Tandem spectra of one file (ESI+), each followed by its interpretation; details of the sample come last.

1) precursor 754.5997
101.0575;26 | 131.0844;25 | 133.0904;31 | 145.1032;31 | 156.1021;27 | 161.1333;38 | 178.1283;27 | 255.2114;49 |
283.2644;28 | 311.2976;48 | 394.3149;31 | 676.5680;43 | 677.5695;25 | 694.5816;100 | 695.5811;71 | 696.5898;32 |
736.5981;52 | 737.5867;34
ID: Low-mass fragments fit 156.1021 C8H14NO2+. Retention 9.1 min.

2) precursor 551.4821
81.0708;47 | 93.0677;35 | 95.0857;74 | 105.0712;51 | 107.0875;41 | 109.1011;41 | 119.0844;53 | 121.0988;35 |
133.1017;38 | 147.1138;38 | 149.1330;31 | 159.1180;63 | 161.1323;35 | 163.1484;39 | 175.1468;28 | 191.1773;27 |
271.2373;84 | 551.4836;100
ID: Ion formula probably C38H63O2+. Retention 9.2 min.

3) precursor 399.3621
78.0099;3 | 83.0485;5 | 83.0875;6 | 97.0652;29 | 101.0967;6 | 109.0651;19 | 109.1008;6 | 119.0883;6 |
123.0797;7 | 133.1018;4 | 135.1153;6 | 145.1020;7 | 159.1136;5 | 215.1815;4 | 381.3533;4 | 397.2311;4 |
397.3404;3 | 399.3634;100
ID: Likely formula C28H46O ([M+H]+, ion C28H47O+). Retention 9.0 min.
Ranked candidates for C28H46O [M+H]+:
CCC(C)CCCC(C)C1CCC2C3CCC4=CC(=O)CCC4(C)C3CCC12C 0.21
Dihydrotachysterol, CC1CCC(O)CC1=CC=C1CCCC2(C)C1CCC2C(C)C=CC(C)C(C)C 0.07
CC(C)CCCC(C)C1CCC2C3C(C)CC4=CC(=O)CCC4(C)C3CCC12C 0.06
campest-4-en-3-one, CC(C)C(C)CCC(C)C1CCC2C3CCC4=CC(=O)CCC4(C)C3CCC12C 0.06
CCC(CCCC(C)C)C1CCC2C3CCC4=CC(=O)CCC4(C)C3CCC12C 0.04
not listed 0.56
Peaks:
m/z 83.0485 C5H7O+
m/z 97.0652 C6H9O+
m/z 101.0967 C6H13O+
m/z 109.0651 C7H9O+
m/z 109.1008 C8H13+
m/z 123.0797 C8H11O+
m/z 133.1018 C10H13+
m/z 145.1020 C11H13+
m/z 399.3634 precursor

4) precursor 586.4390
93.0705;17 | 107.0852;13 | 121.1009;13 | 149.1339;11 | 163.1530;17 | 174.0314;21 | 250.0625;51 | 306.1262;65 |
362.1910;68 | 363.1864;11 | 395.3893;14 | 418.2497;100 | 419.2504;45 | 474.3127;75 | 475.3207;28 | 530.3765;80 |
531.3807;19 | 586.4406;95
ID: Likely formula C36H60NO3P ([M+H]+, ion C36H61NO3P+). Retention 9.0 min.
Peaks:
m/z 93.0705 C7H9+
m/z 107.0852 C8H11+
m/z 121.1009 C9H13+
m/z 174.0314 C6H9NO3P+
m/z 250.0625 C12H13NO3P+
m/z 306.1262 C16H21NO3P+
m/z 418.2497 C24H37NO3P+ (C12H24 lost)
m/z 474.3127 C28H45NO3P+ (C8H16 lost)
m/z 475.3207 C28H46NO3P+•
m/z 530.3765 C32H53NO3P+ (C4H8 lost)
m/z 586.4406 precursor

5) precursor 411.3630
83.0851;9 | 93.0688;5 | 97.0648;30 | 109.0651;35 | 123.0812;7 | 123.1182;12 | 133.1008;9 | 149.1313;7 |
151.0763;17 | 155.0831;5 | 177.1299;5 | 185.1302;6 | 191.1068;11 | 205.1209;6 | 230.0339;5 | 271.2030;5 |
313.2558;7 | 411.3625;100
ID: Ion formula probably C29H47O+. A better scan would help confirm this. Retention 8.9 min.

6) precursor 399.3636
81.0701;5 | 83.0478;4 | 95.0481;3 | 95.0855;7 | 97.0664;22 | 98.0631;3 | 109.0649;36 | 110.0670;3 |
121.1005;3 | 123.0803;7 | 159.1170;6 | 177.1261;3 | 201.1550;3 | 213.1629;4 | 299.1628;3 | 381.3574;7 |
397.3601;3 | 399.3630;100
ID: Tentatively campest-4-en-3-one, CC(C)C(C)CCC(C)C1CCC2C3CCC4=CC(=O)CCC4(C)C3CCC12C (C28H46O, [M+H]+). Likely class: Steroids and steroid derivatives. Retention 9.0 min.
Ranked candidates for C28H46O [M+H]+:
campest-4-en-3-one, CC(C)C(C)CCC(C)C1CCC2C3CCC4=CC(=O)CCC4(C)C3CCC12C 0.65
CCC(C)CCCC(C)C1CCC2C3CCC4=CC(=O)CCC4(C)C3CCC12C 0.03
not listed 0.32
Peaks:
m/z 81.0701 C6H9+
m/z 95.0855 C7H11+
m/z 109.0649 C7H9O+
m/z 121.1005 C9H13+
m/z 123.0803 C8H11O+
m/z 159.1170 C12H15+
m/z 213.1629 C16H21+ (C12H26O lost)
m/z 399.3630 precursor

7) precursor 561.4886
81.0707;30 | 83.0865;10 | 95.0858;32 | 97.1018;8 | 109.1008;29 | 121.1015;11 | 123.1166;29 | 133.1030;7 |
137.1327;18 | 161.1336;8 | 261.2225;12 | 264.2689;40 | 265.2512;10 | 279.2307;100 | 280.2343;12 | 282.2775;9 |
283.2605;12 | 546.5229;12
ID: Ion formula probably C36H65O4+. Retention 9.2 min.
Peaks:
m/z 81.0707 C6H9+
m/z 95.0858 C7H11+
m/z 97.1018 C7H13+
m/z 109.1008 C8H13+
m/z 121.1015 C9H13+
m/z 123.1166 C9H15+
m/z 137.1327 C10H17+
m/z 279.2307 C18H31O2+

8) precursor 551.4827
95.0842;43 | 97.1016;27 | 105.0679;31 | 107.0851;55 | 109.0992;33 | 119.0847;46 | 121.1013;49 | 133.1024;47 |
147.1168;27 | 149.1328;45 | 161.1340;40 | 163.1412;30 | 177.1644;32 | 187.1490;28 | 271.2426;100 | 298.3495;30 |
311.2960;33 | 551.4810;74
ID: Ion formula probably C38H63O2+. Retention 9.2 min.

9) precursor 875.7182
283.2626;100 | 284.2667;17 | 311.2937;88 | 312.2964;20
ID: [M+H]+ of C50H98O11; a weak lead is CCCCCCCCCCCCCCCCCC(=O)OCCOCCOCCOCCOCCOCCOCCOCCOC(=O)CCCCCCCCCCCCCCC or something close to it. Retention 9.2 min.
Ranked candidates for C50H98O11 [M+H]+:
CCCCCCCCCCCCCCCCCC(=O)OCCOCCOCCOCCOCCOCCOCCOCCOC(=O)CCCCCCCCCCCCCCC 0.40
not listed 0.60
Peaks:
m/z 283.2626 C18H35O2+
m/z 311.2937 C20H39O2+

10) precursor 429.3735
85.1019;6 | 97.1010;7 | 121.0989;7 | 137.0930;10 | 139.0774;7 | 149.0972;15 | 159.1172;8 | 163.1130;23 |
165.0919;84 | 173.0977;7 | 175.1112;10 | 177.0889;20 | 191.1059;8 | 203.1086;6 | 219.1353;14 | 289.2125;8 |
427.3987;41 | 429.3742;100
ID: The ion is C29H49O2+. Retention 9.0 min.

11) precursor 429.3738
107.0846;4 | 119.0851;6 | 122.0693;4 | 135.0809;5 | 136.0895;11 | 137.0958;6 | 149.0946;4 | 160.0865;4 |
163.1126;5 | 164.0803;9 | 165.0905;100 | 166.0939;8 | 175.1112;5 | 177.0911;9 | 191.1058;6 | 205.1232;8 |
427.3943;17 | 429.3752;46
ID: The ion is C29H49O2+. A better scan would help confirm this. Retention 9.2 min.
Peaks:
m/z 119.0851 C9H11+
m/z 135.0809 C9H11O+
m/z 163.1126 C11H15O+
m/z 165.0905 C10H13O2+
m/z 175.1112 C12H15O+
m/z 177.0911 C11H13O2+
m/z 191.1058 C12H15O2+
m/z 205.1232 C13H17O2+
m/z 429.3752 precursor

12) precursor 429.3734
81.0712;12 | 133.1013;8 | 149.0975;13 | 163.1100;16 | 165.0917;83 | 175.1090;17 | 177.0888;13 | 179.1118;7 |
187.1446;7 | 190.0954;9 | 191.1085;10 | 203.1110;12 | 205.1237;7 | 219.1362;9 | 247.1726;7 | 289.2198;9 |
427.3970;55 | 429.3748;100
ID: The ion is C29H49O2+. Retention 9.0 min.

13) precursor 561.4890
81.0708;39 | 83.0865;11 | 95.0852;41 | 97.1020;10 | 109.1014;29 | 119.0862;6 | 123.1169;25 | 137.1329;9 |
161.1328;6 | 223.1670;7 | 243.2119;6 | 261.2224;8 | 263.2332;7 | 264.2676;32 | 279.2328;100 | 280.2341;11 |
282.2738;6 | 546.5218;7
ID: Ion formula probably C36H65O4+. Retention 9.2 min.

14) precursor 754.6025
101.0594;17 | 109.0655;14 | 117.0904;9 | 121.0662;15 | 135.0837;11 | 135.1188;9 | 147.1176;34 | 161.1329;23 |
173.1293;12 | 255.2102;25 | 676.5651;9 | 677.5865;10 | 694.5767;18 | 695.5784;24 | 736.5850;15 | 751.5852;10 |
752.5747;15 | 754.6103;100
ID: Low-mass fragments fit 161.1329 C12H17+, 101.0594 C5H9O2+. Retention 9.1 min.

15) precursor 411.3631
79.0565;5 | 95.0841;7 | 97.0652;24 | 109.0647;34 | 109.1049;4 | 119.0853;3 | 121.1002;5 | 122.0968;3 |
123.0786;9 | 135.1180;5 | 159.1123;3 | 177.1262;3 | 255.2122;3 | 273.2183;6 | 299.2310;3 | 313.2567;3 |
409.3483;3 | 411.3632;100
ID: Ion formula probably C29H47O+. A better scan would help confirm this. Retention 8.8 min.
Ranked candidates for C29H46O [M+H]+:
Stigmasta-4,22-dien-3-one, CCC(C=CC(C)C1CCC2C3CCC4=CC(=O)CCC4(C)C3CCC12C)C(C)C 0.12
C=C(CCC(C)C1CCC2C3CCC4=CC(=O)CCC4(C)C3CCC12C)C(C)(C)C 0.07
C=C(C)C(C)(C)CCC(C)C1CCC2C3CCC4=CC(=O)CCC4(C)C3CCC12C 0.07
CCC(=CCC(C)C)C(C)C1CCC2C3CCC4=CC(=O)CCC4(C)C3CCC12C 0.06
CC=C(CCC(C)C1CCC2C3CCC4=CC(=O)CCC4(C)C3CCC12C)C(C)C 0.04
not listed 0.64
Peaks:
m/z 97.0652 C6H9O+
m/z 109.0647 C7H9O+
m/z 119.0853 C9H11+
m/z 121.1002 C9H13+
m/z 411.3632 precursor

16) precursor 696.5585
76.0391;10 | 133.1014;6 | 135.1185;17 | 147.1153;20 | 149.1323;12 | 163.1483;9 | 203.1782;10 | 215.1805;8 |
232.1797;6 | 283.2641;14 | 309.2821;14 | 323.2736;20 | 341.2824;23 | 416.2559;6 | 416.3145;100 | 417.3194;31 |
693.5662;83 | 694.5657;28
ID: The ion is C44H74NO5+. A better scan would help confirm this. Much of the strong signal is not assigned to this ion. Retention 9.1 min.

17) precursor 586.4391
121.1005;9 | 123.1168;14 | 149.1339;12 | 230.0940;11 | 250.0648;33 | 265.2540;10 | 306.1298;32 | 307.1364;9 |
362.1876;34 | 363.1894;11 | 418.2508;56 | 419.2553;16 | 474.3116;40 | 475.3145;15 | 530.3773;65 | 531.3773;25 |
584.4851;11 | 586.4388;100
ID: Likely formula C36H60NO3P ([M+H]+, ion C36H61NO3P+). Retention 9.0 min.
Peaks:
m/z 121.1005 C9H13+
m/z 123.1168 C9H15+
m/z 230.0940 C10H17NO3P+
m/z 362.1876 C20H29NO3P+
m/z 418.2508 C24H37NO3P+ (C12H24 lost)
m/z 474.3116 C28H45NO3P+ (C8H16 lost)
m/z 530.3773 C32H53NO3P+ (C4H8 lost)
m/z 586.4388 precursor

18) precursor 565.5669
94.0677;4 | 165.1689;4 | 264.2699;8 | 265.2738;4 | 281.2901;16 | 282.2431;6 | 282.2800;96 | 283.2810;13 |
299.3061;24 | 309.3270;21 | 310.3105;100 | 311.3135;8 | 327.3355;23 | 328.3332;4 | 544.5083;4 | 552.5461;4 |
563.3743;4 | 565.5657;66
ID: Likely N-[2-(hexadecanoylamino)ethyl]octadecanamide, CCCCCCCCCCCCCCCCCC(=O)NCCNC(=O)CCCCCCCCCCCCCCC or a close isomer (C36H72N2O2, [M+H]+). Retention 8.9 min.
Ranked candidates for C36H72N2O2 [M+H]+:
N-[2-(hexadecanoylamino)ethyl]octadecanamide, CCCCCCCCCCCCCCCCCC(=O)NCCNC(=O)CCCCCCCCCCCCCCC 0.72
not listed 0.28
Peaks:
m/z 282.2431 C17H32NO2+
m/z 282.2800 C18H36NO+
m/z 299.3061 C18H39N2O+
m/z 309.3270 C20H41N2+
m/z 310.3105 C20H40NO+
m/z 565.5657 precursor

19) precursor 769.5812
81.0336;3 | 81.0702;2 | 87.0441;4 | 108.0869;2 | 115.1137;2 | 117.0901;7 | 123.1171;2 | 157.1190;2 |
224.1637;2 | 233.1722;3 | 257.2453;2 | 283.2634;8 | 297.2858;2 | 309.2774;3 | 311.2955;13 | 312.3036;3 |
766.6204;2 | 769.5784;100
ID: Low-mass fragments fit 123.1171 C9H15+, 87.0441 C4H7O2+, 81.0702 C6H9+, 81.0336 C5H5O+. Retention 9.1 min.

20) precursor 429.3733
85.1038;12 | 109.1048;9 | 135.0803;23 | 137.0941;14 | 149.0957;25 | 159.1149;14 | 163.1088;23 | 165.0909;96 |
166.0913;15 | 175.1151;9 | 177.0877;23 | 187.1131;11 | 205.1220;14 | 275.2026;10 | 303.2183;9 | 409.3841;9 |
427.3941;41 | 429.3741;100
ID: The ion is C29H49O2+. Retention 9.0 min.

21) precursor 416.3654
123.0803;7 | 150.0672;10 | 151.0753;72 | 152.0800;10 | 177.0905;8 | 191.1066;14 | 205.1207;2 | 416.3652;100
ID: Low-mass fragments fit 151.0753 C9H11O2+, 123.0803 C8H11O+. Tentative formulas, best first: C24H51NO2P+ (score 0.10, explains 65%). Retention 8.9 min.

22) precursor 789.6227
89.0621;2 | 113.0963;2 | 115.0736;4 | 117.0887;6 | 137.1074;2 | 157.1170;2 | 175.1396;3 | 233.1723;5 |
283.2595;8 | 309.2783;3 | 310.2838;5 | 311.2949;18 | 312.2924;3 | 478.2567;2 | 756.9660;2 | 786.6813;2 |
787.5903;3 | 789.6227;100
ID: Low-mass fragments fit 137.1074 C8H13N2+, 113.0963 C7H13O+. Retention 8.9 min.

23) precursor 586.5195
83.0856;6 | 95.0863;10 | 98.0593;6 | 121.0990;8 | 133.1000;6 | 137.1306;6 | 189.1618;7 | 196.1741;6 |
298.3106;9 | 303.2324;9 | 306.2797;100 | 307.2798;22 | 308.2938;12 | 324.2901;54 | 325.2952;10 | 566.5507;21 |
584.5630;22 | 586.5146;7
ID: Ion formula probably C38H68NO3+. Retention 9.2 min.
Peaks:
m/z 83.0856 C6H11+
m/z 95.0863 C7H11+
m/z 98.0593 C5H8NO+
m/z 298.3106 C19H40NO+
m/z 303.2324 C20H31O2+
m/z 306.2797 C20H36NO+
m/z 308.2938 C20H38NO+
m/z 324.2901 C20H38NO2+
m/z 586.5146 precursor

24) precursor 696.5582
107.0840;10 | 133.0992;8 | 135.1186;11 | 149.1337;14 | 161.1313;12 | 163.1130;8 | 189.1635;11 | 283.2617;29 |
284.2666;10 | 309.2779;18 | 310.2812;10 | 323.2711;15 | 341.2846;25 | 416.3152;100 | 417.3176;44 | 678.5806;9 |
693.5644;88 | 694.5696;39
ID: Ion formula probably C44H74NO5+. A better scan would help confirm this. Retention 9.1 min.

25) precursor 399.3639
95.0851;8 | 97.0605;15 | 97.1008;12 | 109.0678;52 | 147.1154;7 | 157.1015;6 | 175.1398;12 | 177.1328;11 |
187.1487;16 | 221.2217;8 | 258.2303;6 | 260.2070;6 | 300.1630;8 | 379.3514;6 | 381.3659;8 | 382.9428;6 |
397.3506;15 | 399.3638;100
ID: The ion is C28H47O+. A better scan would help confirm this. Retention 9.0 min.

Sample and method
Organism or sample type: Homo sapiens
Mass spectrometer: maXis
Extract: 90% ethanol
Material: feces (swab extract)
Data set: AMG 500 09202016
